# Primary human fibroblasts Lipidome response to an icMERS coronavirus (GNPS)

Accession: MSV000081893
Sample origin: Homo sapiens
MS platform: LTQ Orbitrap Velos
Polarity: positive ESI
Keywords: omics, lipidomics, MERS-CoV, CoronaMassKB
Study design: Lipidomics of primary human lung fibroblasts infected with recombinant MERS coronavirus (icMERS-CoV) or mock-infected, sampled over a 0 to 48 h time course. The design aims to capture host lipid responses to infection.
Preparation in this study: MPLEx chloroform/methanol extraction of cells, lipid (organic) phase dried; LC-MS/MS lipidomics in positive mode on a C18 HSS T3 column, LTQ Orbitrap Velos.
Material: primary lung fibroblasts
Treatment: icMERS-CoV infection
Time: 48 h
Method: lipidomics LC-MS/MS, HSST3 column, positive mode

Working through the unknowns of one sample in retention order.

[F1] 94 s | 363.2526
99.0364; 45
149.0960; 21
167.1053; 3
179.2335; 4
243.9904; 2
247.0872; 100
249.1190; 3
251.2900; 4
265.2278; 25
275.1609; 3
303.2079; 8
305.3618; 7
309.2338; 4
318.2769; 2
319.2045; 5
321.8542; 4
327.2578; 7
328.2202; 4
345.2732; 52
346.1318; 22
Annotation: Ion formula C22H35O4+; adduct and structure open. This scan alone may not settle the call. Much of the strong signal is not assigned to this ion.

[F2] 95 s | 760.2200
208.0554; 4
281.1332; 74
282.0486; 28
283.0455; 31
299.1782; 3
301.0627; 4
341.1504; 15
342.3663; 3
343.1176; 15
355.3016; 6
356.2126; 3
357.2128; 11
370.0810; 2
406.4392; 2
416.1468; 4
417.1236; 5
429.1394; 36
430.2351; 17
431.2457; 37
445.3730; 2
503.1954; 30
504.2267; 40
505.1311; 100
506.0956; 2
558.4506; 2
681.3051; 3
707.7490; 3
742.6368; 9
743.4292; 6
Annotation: Reads as siloxane background ion. This scan alone may not settle the call. (p = 0.93)

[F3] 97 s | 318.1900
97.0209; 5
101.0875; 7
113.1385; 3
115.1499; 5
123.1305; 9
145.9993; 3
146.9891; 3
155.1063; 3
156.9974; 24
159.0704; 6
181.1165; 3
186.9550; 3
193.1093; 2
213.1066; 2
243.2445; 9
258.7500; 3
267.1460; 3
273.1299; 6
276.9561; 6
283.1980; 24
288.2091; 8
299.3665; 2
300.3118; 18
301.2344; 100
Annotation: Tentative composition C15H28NO6+. This scan alone may not settle the call. Much of the strong signal is not assigned to this ion.

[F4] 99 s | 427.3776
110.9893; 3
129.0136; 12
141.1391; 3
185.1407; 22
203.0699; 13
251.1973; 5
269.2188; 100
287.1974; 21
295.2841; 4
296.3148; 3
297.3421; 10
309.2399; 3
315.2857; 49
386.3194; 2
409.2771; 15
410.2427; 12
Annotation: Tentative composition C26H51O4+. This scan alone may not settle the call. Much of the strong signal is not assigned to this ion.

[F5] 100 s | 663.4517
276.7067; 3
291.1409; 3
317.2011; 3
317.2210; 3
349.7481; 3
357.1643; 3
401.0886; 3
439.1991; 9 "C26H32O4P+"
444.8922; 3
495.2639; 100 "C30H40O4P+"
551.3265; 72 "C34H48O4P+"
607.3899; 25 "C38H56O4P+"
630.3779; 3
Annotation: Likely Tris(2,4-di-tert-butylphenyl)phosphate, CC(C)(C)c1ccc(OP(=O)(Oc2ccc(C(C)(C)C)cc2C(C)(C)C)Oc2ccc(C(C)(C)C)cc2C(C)(C)C)c(C(C)(C)C)c1 or a close isomer (C42H63O4P, [M+H]+). (p = 0.75).
Ranked candidates for C42H63O4P [M+H]+: Tris(2,4-di-tert-butylphenyl)phosphate, CC(C)(C)c1ccc(OP(=O)(Oc2ccc(C(C)(C)C)cc2C(C)(C)C)Oc2ccc(C(C)(C)C)cc2C(C)(C)C)c(C(C)(C)C)c1 40% | tris(3,5-ditert-butylphenyl) phosphate, CC(C)(C)c1cc(OP(=O)(Oc2cc(C(C)(C)C)cc(C(C)(C)C)c2)Oc2cc(C(C)(C)C)cc(C(C)(C)C)c2)cc(C(C)(C)C)c1 4% | not listed 56%

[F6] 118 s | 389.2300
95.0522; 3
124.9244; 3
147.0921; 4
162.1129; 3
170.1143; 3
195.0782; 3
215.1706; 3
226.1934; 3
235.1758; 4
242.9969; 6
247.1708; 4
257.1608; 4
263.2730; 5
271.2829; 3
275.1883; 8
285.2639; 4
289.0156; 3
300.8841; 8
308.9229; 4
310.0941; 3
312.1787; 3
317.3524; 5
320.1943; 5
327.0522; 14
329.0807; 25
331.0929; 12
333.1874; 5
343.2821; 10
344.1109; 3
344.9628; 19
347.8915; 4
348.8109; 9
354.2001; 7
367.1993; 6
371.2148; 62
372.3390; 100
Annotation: Tentative composition C21H34NaO5+. This scan alone may not settle the call. Much of the strong signal is not assigned to this ion.

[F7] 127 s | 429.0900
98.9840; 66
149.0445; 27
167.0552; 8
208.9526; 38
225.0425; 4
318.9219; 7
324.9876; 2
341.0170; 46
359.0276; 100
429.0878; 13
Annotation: Reads as siloxane background ion. (p = 0.95)

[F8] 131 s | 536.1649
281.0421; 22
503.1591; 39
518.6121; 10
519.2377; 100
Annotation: Reads as siloxane background ion. This scan alone may not settle the call. (p = 0.93)

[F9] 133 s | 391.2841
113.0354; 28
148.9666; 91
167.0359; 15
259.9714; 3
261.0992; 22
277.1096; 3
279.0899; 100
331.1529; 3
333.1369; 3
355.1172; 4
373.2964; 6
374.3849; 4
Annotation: Tentative composition C22H40NaO4+. This scan alone may not settle the call. Much of the strong signal is not assigned to this ion.

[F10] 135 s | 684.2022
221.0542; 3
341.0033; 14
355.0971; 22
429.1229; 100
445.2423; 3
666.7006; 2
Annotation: Reads as siloxane background ion. This scan alone may not settle the call. (p = 0.93)

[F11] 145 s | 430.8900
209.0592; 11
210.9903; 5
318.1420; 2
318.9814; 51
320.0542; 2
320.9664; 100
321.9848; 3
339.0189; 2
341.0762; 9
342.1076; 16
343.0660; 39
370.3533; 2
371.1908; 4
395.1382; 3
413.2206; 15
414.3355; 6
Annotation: Reads as inorganic or metal-containing ion. This scan alone may not settle the call. (p = 0.51)

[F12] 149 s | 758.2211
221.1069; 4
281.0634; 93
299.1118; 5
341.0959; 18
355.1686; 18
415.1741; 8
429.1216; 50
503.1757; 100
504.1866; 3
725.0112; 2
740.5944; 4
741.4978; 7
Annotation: Reads as siloxane background ion. This scan alone may not settle the call. (p = 0.93)

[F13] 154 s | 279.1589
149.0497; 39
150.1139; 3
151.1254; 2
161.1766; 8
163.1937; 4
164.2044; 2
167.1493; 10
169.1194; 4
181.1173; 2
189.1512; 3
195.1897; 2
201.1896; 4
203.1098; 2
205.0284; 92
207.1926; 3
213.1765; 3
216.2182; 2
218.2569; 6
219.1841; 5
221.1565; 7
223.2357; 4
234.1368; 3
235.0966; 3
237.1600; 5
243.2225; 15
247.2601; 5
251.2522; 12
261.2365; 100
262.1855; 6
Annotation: Ion formula C16H23O4+; adduct and structure open. This scan alone may not settle the call. Much of the strong signal is not assigned to this ion.

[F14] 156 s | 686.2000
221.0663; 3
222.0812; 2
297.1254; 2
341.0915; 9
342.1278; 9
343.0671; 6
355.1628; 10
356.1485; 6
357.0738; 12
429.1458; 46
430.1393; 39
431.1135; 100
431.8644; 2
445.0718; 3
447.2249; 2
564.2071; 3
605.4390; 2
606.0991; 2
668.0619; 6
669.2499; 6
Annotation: Reads as siloxane background ion. This scan alone may not settle the call. (p = 0.93)

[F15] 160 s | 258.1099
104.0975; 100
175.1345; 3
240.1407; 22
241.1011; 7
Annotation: Ion formula C8H21NO6P+; adduct and structure open. This scan alone may not settle the call. Much of the strong signal is not assigned to this ion.

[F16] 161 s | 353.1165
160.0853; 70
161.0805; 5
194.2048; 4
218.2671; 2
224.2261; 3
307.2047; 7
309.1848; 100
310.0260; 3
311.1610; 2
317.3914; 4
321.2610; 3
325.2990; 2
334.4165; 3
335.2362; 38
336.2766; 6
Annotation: Ion formula C16H21N2O5S+; adduct and structure open. This scan alone may not settle the call. Much of the strong signal is not assigned to this ion.
